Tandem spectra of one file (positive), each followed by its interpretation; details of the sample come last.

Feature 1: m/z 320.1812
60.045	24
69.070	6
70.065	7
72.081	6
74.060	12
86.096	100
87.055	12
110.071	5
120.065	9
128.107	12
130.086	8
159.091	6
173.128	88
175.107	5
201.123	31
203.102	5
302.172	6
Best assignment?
Likely formula C13H25N3O6 ([M+H]+, ion C13H26N3O6+). Likely class: Polypeptides. Confidence 0.97. Eluted at 1.8 min.
Chance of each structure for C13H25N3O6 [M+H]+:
- Ser-Ile-Thr, CCC(C)C(NC(=O)C(N)CO)C(=O)NC(C(=O)O)C(C)O: 0.30
- Ser-Leu-Thr, CC(C)CC(NC(=O)C(N)CO)C(=O)NC(C(=O)O)C(C)O: 0.07
- none of these: 0.63

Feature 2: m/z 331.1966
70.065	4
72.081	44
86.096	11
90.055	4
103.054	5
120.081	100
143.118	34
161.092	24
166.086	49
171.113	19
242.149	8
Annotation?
Ion formula probably C14H27N4O5+. Confidence 0.54. Eluted at 1.6 min.

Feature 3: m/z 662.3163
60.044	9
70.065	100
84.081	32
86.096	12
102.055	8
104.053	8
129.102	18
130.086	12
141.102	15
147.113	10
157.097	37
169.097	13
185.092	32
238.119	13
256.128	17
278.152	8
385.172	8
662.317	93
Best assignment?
Ion formula probably C30H44N7O10+. This spectrum alone may not be enough to confirm it. Confidence 0.73. Eluted at 1.4 min.
Chance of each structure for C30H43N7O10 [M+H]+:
- CC(C)CC(NC(=O)C(N)CC(N)=O)C(=O)NC(CCC(=O)O)C(=O)NC(Cc1c[nH]c2ccccc12)C(=O)NC(C(=O)O)C(C)O (in silico): 0.10
- none of these: 0.90

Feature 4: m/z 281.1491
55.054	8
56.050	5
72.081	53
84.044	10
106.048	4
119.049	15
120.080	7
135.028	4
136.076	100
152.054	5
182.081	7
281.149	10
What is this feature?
Likely Val-Tyr, CC(C)C(N)C(=O)NC(Cc1ccc(O)cc1)C(=O)O or a close isomer (C14H20N2O4, [M+H]+). Likely class: Carboxylic acids and derivatives. Confidence 0.84. Eluted at 1.6 min.
Chance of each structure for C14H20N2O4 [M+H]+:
- Val-Tyr, CC(C)C(N)C(=O)NC(Cc1ccc(O)cc1)C(=O)O: 0.84
- none of these: 0.16

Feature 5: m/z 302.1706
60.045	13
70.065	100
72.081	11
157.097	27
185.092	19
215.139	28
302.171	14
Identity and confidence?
Likely Ser-Pro-Val, CC(C)C(NC(=O)C1CCCN1C(=O)C(N)CO)C(=O)O or a close isomer (C13H23N3O5, [M+H]+). Confidence 0.73. Eluted at 1.5 min.
Chance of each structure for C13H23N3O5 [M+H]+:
- Ser-Pro-Val, CC(C)C(NC(=O)C1CCCN1C(=O)C(N)CO)C(=O)O: 0.73
- none of these: 0.27

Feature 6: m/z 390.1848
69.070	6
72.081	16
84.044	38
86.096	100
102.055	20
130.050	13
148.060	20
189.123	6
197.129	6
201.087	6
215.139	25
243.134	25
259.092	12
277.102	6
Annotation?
[M+H]+ of C16H27N3O8; a weak lead is Leu-Glu-Glu, CC(C)CC(N)C(=O)NC(CCC(=O)O)C(=O)NC(CCC(=O)O)C(=O)O or something close to it. Confidence 0.52. Eluted at 1.6 min.
Chance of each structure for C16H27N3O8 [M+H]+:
- Leu-Glu-Glu, CC(C)CC(N)C(=O)NC(CCC(=O)O)C(=O)NC(CCC(=O)O)C(=O)O: 0.40
- Ile-Glu-Glu, CCC(C)C(N)C(=O)NC(CCC(=O)O)C(=O)NC(CCC(=O)O)C(=O)O: 0.06
- none of these: 0.54

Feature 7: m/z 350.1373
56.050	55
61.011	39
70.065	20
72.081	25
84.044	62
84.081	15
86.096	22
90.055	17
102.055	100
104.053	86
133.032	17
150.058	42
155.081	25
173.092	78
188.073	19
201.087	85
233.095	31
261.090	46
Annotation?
Main product ions: 201.087 C8H13N2O4+, 173.092 C7H13N2O3+, 104.053 C4H10NS+, 102.055 C4H8NO2+. [M+H]+ of C13H23N3O6S; a weak lead is Glu-Ala-Met, CSCCC(NC(=O)C(C)NC(=O)C(N)CCC(=O)O)C(=O)O or something close to it. Confidence 0.50. Eluted at 1.6 min.

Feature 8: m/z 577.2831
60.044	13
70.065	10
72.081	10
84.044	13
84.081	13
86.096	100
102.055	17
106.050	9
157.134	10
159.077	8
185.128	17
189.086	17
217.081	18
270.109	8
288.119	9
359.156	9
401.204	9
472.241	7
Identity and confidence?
Candidate ion formulas, none certain: C26H42N4NaO9+ 0.15. Small ions: 102.055 C4H8NO2+, 86.096 C5H12N+, 84.081 C5H10N+, 84.044 C4H6NO+, 60.044 C2H6NO+. Possible markers: 86.096 (leucine or isoleucine immonium). Eluted at 1.4 min.

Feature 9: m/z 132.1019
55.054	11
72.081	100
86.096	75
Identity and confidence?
Likely formula C6H13NO2 ([M+H]+, ion C6H14NO2+). Confidence 0.89. Eluted at 1.4 min.
Chance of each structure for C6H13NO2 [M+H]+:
- 3-Aminocaproic acid, CCCC(N)CC(=O)O: 0.08
- Norleucine, CCCCC(N)C(=O)O: 0.05
- none of these: 0.87

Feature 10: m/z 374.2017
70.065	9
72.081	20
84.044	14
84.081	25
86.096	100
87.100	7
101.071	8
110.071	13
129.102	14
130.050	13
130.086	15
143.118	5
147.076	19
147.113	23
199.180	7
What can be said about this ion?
Candidate ion formulas, none certain: C15H28N5O6+ 0.43. Small ions: 147.113 C6H15N2O2+, 147.076 C5H11N2O3+, 86.096 C5H12N+, 84.081 C5H10N+, 72.081 C4H10N+. Possible markers: 86.096 (leucine or isoleucine immonium), 84.081 (lysine or pipecolate immonium). Eluted at 1.7 min.

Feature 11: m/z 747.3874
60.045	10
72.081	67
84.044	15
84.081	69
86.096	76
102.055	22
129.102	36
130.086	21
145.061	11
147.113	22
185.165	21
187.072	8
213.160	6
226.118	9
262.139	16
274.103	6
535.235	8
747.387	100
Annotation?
[M+H]+ of C31H54N8O13; a weak lead is CC(C)CC(NC(=O)C(N)C(C)C)C(=O)NC(CO)C(=O)NCC(=O)NC(CCC(=O)O)C(=O)NC(CC(=O)O)C(=O)NC(CCCCN)C(=O)O or something close to it. Confidence 0.52. Eluted at 1.8 min.
Chance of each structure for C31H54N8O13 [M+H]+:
- CC(C)CC(NC(=O)C(N)C(C)C)C(=O)NC(CO)C(=O)NCC(=O)NC(CCC(=O)O)C(=O)NC(CC(=O)O)C(=O)NC(CCCCN)C(=O)O: 0.33
- none of these: 0.67

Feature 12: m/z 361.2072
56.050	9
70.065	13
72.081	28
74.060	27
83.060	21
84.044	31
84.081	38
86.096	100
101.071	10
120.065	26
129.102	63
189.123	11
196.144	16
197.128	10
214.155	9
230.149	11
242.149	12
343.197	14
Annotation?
[M+H]+ of C15H28N4O6; a weak lead is Leu-Gln-Thr, CC(C)CC(N)C(=O)NC(CCC(N)=O)C(=O)NC(C(=O)O)C(C)O or something close to it. Confidence 0.52. Eluted at 1.5 min.
Chance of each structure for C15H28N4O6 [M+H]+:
- Leu-Gln-Thr, CC(C)CC(N)C(=O)NC(CCC(N)=O)C(=O)NC(C(=O)O)C(C)O: 0.29
- Leu-Thr-Gln, CC(C)CC(N)C(=O)NC(C(=O)NC(CCC(N)=O)C(=O)O)C(C)O: 0.05
- Ile-Gln-Thr, CCC(C)C(N)C(=O)NC(CCC(N)=O)C(=O)NC(C(=O)O)C(C)O: 0.05
- none of these: 0.61

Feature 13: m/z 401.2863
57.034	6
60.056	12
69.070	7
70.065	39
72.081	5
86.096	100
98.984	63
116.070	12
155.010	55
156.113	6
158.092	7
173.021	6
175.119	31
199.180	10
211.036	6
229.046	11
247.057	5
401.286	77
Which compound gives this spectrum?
[M+H]+ of C18H36N6O4; a weak lead is Ile-Arg-Leu, CCC(C)C(N)C(=O)NC(CCCN=C(N)N)C(=O)NC(CC(C)C)C(=O)O or something close to it. Likely class: Polypeptides. Confidence 0.52. Eluted at 1.5 min.

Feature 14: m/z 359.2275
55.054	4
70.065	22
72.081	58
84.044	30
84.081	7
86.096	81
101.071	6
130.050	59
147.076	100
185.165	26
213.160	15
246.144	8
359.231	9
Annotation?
Fragment formulas: 147.076 C5H11N2O3+, 130.050 C5H8NO3+, 86.096 C5H12N+. Likely formula C16H30N4O5 ([M+H]+, ion C16H31N4O5+). Confidence 1.00. Eluted at 1.6 min.
Chance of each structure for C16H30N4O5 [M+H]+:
- Val-Leu-Gln, CC(C)CC(NC(=O)C(N)C(C)C)C(=O)NC(CCC(N)=O)C(=O)O: 0.21
- Val-Ile-Gln, CCC(C)C(NC(=O)C(N)C(C)C)C(=O)NC(CCC(N)=O)C(=O)O: 0.12
- none of these: 0.67

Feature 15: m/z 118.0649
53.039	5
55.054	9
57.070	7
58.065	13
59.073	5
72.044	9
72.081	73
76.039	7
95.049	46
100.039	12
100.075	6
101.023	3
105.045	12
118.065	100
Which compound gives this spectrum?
Ion formula probably C8H8N+. Eluted at 1.6 min.

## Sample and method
Species: Mus musculus
Mass spectrometer: Q Exactive
Genotype: wild type
Extract: 70% methanol
Material: duodenum
Project: BAAT knockout mouse metabolome
Tags: Mouse, bile acid, BAAT
